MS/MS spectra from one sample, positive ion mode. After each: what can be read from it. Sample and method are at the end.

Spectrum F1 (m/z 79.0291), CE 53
52.0186 100 C3H2N+ (HCN lost)
53.5740 11
60.9792 10
52.5250 9
57.4116 9
51.7236 8
Annotation: C4H3N2+; most likely C4H2N2 as [M+H]+. No structure assigned. This scan alone may not settle the call. Retention time: 5.8 min.

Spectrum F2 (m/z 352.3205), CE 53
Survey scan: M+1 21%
352.3212 100 precursor
72.0809 94 C4H10N+
67.0545 22 C5H7+
92.0043 19
81.0699 18 C6H9+
90.0914 15 C4H12NO+
69.0700 12 C5H9+
294.8482 10
161.8395 7
Annotation: [M+H]+ of C22H41NO2; a weak lead is 2-(dimethylamino)ethyl (9Z,12Z)-octadeca-9,12-dienoate, CCCCCC=CCC=CCCCCCCCC(=O)OCCN(C)C or something close to it. Class: Fatty Acyls. Retention time: 5.8 min.
Structure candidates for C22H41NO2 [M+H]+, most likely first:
2-(dimethylamino)ethyl (9Z,12Z)-octadeca-9,12-dienoate, CCCCCC=CCC=CCCCCCCCC(=O)OCCN(C)C (0.30)
CCCCCC=CCC=CCCCCCCCC(=O)OC(C)N(C)C (in silico) (0.03)
not listed (0.67)

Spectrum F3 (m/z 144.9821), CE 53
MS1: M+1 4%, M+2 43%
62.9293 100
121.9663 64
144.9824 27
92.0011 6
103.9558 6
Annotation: Likely inorganic or metal-containing ion. Retention time: 5.8 min.

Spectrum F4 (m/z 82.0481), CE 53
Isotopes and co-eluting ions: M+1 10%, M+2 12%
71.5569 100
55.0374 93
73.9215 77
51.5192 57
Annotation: Ion formula C4H5N2+; adduct and structure open. What was isolated is the M+1 isotope of that ion. Retention time: 5.9 min.

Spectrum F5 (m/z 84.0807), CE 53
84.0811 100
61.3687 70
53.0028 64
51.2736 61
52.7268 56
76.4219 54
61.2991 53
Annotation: Ion formula C5H10N+; adduct and structure open. This scan alone may not settle the call. The spectrum may be mixed. Retention time: 5.9 min.

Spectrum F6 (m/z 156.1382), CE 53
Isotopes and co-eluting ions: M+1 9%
58.0655 100 C3H8N+ (C6H10O lost)
98.0966 22 C6H12N+ (C3H6O lost)
156.1390 19 precursor
100.0754 13 C5H10NO+ (C4H8 lost)
92.0027 12
108.9916 8
Annotation: C9H18NO+; most likely C9H17NO as [M+H]+. No structure assigned. Retention time: 5.9 min.
Structure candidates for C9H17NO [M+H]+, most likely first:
Triacetonamine, CC1(C)CC(=O)CC(C)(C)N1 (0.45)
4-(2-methylpropylimino)pentan-2-one, CC(=O)CC(C)=NCC(C)C (0.04)
1,2,2,6-tetramethylpiperidin-4-one, CC1CC(=O)CC(C)(C)N1C (0.03)
not listed (0.48)

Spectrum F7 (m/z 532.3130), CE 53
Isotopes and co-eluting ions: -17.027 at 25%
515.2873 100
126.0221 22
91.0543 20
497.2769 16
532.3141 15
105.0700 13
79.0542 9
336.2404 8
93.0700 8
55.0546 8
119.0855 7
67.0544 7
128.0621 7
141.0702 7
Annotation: Precursor loses NH3 to 515.2873, H2O + NH3 to 497.2769. By mass alone: 141.0702 C11H9+, 119.0855 C9H11+, 105.0700 C8H9+, 93.0700 C7H9+, 91.0543 C7H7+, 79.0542 C6H7+, 67.0544 C5H7+, 55.0546 C4H7+. Retention time: 6.0 min.

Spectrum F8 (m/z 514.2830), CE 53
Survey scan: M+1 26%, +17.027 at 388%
514.2839 100 precursor
496.2731 72 C26H42NO6S+ (H2O lost)
91.0543 41 C7H7+
105.0700 36 C8H9+
126.0220 33 C2H8NO3S+
79.0543 21 C6H7+
142.0779 19 C11H10+•
143.0857 19 C11H11+
478.2629 19 C26H40NO5S+ (2 H2O lost)
128.0621 18 C10H8+•
129.0699 18 C10H9+
157.1014 17 C12H13+
119.0856 17 C9H11+
141.0699 17 C11H9+
Annotation: Tentative composition C26H44NO7S+. Retention time: 6.0 min.

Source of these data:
Source: Mus musculus
Acquired on: Thermo Q Exactive Orbitrap
Treatment: vehicle (saline)
Material: duodenum intestinal content
Time: 4 h after injection
Run details: chromatography: HILIC; Merck SeQuant ZIC-HILIC (150 x 2.1 mm, 5 µm); sample source: Intestinal content; treatment group: Vehicle
Data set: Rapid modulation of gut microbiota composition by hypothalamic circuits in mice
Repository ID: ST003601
